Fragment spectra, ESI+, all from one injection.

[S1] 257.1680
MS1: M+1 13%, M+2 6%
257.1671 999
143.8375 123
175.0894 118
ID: Best ion formula, uncertain: C13H25N2OS+. This scan alone may not settle the call. RT = 1532 s Energy setting: 30.

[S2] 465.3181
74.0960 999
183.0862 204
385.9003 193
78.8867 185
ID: The ion is C25H46NaO6+. This ion alone may not settle the call. Some main peaks are unassigned, so the spectrum may be mixed. The spectrum may be mixed. RT = 1531 s Energy setting: 30.

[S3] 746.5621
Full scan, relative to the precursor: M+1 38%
89.0597 999 C4H9O2+
133.0857 807 C6H13O3+
177.1119 378 C8H17O4+
497.1475 262
ID: Tentatively CCCCCCCCCCCCCOCCOCCOCCOCCOCCOCCOCCOCCOCCOCCOCCOCCO or a related isomer (C37H76O13, [M+NH4]+). Likely class: Organooxygen compounds. RT = 1533 s Energy setting: 30.
Structure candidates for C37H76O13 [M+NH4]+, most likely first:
CCCCCCCCCCCCCOCCOCCOCCOCCOCCOCCOCCOCCOCCOCCOCCOCCO, p=51%
none of these, p=49%

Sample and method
Species: Caenorhabditis elegans
Mass spectrometer: Thermo Orbitrap ID-X Tribrid
Genotype: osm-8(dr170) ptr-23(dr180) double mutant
Medium: NGM plates with OP50, 51 mM NaCl
Method: positive mode lipidomics, C18
Time: day 1 adult
Material: whole worms (day 1 adults)
Run details: sample source: C.Elegans tissue
Study: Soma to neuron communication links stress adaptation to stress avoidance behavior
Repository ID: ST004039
